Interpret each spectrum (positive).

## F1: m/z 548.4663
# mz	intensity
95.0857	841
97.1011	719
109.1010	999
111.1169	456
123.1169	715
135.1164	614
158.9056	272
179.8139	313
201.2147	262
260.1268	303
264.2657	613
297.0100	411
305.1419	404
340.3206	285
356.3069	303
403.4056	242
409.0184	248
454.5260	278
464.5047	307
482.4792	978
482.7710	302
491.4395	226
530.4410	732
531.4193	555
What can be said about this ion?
Best ion formula, uncertain: C34H62NO4+. Retention 61.6 min.

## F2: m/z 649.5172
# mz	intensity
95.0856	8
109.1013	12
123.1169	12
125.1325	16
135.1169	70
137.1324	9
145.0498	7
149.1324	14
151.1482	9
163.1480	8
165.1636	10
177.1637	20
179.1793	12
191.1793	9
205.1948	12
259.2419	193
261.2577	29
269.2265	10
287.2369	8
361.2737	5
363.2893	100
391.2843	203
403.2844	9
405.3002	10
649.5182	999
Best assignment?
Ranked ion formulas (unconfirmed): C43H69O4+, score 0.38. Small ions: 165.1636 C12H21+, 149.1324 C11H17+, 135.1169 C10H15+, 125.1325 C9H17+, 123.1169 C9H15+, 109.1013 C8H13+. Retention 61.2 min.

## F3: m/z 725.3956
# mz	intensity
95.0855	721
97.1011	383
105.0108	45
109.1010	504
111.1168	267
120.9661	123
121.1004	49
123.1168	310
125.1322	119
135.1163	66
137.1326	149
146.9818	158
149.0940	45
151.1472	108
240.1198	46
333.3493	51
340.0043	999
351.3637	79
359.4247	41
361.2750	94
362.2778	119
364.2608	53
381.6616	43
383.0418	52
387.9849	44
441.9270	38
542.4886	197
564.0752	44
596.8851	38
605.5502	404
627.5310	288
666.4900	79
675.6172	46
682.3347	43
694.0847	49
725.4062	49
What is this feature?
Small ions: 137.1326 C10H17+, 135.1163 C10H15+, 125.1322 C9H17+, 123.1168 C9H15+, 111.1168 C8H15+, 109.1010 C8H13+, 97.1011 C7H13+, 95.0855 C7H11+. Retention 61.8 min.

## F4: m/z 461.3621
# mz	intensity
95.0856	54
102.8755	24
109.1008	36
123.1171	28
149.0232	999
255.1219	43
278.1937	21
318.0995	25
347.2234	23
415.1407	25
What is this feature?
Likely formula C29H48O4 ([M+H]+, ion C29H49O4+). Likely class: Benzene and substituted derivatives. (p = 0.89). Retention 61.9 min.
Candidates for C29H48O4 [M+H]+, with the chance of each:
  1-O-decyl 2-O-undecyl benzene-1,2-dicarboxylate, CCCCCCCCCCCOC(=O)c1ccccc1C(=O)OCCCCCCCCCC: 0.19
  2-henicosoxycarbonylbenzoic acid, CCCCCCCCCCCCCCCCCCCCCOC(=O)c1ccccc1C(=O)O: 0.07
  1-O-decyl 2-O-(9-methyldecyl) benzene-1,2-dicarboxylate, CCCCCCCCCCOC(=O)c1ccccc1C(=O)OCCCCCCCCC(C)C: 0.03
  other: 0.71
Fragment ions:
  149.0232 = C8H5O3+
  95.0856 = C7H11+

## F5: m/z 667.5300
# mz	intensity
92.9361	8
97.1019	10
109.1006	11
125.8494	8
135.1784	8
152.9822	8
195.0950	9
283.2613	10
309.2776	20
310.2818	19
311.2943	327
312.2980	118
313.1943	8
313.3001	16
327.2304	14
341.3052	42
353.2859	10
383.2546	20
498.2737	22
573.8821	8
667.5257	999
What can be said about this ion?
Best ion formula, uncertain: C41H72NaO5+. Retention 61.6 min.
Fragment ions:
  667.5257 = precursor
  383.2546 = C23H36NaO3+
  341.3052 = C21H41O3+
  311.2943 = C20H39O2+

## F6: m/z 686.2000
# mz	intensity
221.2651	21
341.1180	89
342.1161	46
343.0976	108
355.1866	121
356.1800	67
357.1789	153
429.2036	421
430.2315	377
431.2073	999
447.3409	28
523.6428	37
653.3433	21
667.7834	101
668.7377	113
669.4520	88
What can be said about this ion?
Reads as siloxane background ion. A better scan would help confirm this. (p = 0.93). Retention 61.7 min.

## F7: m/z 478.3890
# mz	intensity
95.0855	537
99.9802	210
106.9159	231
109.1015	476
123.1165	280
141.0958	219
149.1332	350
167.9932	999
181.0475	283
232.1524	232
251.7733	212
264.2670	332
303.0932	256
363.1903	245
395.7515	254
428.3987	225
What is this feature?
Small ions: 149.1332 C11H17+, 123.1165 C9H15+, 109.1015 C8H13+, 95.0855 C7H11+. Retention 61.1 min.

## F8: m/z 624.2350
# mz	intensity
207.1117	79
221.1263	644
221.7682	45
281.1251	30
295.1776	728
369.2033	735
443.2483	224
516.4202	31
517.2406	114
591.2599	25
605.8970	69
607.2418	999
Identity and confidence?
Reads as siloxane background ion. A better scan would help confirm this. (p = 0.93). Retention 61.3 min.

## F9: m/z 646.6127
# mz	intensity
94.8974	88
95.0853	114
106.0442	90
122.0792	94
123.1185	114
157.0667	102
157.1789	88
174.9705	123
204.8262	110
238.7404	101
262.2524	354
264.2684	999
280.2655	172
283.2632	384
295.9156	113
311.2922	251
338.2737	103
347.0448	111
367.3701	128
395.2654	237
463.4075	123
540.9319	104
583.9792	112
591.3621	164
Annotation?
Best ion formula, uncertain: C42H80NO3+. Retention 61.9 min.

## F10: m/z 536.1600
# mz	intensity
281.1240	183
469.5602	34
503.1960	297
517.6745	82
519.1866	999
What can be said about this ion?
Reads as siloxane background ion. A better scan would help confirm this. (p = 0.93). Retention 62.0 min.

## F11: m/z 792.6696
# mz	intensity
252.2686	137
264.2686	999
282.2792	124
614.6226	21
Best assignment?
Likely the lipid HexCer 42:2;O2 (C48H91NO8, [M+H-H2O]+). (p = 0.82). Retention 61.1 min.
Fragment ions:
  282.2792 = C18H36NO+
  264.2686 = C18H34N+
  252.2686 = C17H34N+

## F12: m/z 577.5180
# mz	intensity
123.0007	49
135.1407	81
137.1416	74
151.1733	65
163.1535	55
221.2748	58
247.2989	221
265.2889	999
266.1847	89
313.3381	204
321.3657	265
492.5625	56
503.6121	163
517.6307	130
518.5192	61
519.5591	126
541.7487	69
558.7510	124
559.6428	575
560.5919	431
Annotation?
Best ion formula, uncertain: C37H69O4+. Retention 61.2 min.

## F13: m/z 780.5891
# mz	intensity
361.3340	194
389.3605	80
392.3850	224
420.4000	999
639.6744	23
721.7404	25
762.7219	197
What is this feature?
Composition C45H83NO7P+; not identified further. A better scan would help confirm this. Retention 61.1 min.

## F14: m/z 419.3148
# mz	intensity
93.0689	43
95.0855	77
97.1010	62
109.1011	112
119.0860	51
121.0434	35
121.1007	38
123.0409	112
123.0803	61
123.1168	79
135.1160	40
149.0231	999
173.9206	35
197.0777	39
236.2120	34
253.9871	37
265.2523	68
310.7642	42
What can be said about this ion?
Tentatively Diisononyl phthalate, CC(C)CCCCCCOC(=O)c1ccccc1C(=O)OCCCCCCC(C)C or a related isomer (C26H42O4, [M+H]+). Likely class: Benzene and substituted derivatives. (p = 0.59). Retention 61.8 min.
Candidates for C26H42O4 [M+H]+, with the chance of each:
  Diisononyl phthalate, CC(C)CCCCCCOC(=O)c1ccccc1C(=O)OCCCCCCC(C)C: 0.59
  Octyl decyl phthalate, CCCCCCCCCCOC(=O)c1ccccc1C(=O)OCCCCCCCC: 0.03
  Dinonyl phthalate, CCCCCCCCCOC(=O)c1ccccc1C(=O)OCCCCCCCCC: 0.03
  other: 0.35
Fragment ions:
  265.2523 = C18H33O+
  149.0231 = C8H5O3+
  135.1160 = C10H15+
  123.1168 = C9H15+
  123.0803 = C8H11O+
  119.0860 = C9H11+
  109.1011 = C8H13+
  97.1010 = C7H13+
  95.0855 = C7H11+
  93.0689 = C7H9+

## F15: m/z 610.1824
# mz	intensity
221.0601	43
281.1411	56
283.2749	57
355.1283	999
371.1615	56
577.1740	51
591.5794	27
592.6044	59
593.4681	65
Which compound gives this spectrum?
Reads as siloxane background ion. A better scan would help confirm this. (p = 0.93). Retention 61.5 min.

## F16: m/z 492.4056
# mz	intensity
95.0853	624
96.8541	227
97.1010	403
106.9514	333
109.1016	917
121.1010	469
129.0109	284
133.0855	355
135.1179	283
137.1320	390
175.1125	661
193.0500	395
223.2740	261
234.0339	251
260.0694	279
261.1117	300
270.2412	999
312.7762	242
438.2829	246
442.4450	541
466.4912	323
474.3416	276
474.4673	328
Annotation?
Ranked ion formulas (unconfirmed): C30H54NO4+, score 0.54. The first would be C30H53NO4 as [M+H]+. Under C30H54NO4+: main product ions: 270.2412 C16H32NO2+, 193.0500 C10H9O4+, 175.1125 C12H15O+, 137.1320 C10H17+, 135.1179 C10H15+, 121.1010 C9H13+, 109.1016 C8H13+, 97.1010 C7H13+, 95.0853 C7H11+. Retention 61.5 min.

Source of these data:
Organism: Mus musculus; MERS coronavirus
Acquired on: LTQ Orbitrap Velos
Strain: C57BL/6J-hDPP4
Treatment: icMERS-CoV MA1 infection, 5x10^4 pfu
Material: lung
Time: day 7
Method: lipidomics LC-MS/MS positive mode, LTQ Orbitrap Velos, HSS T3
Dose: 5x10^4 pfu
Project: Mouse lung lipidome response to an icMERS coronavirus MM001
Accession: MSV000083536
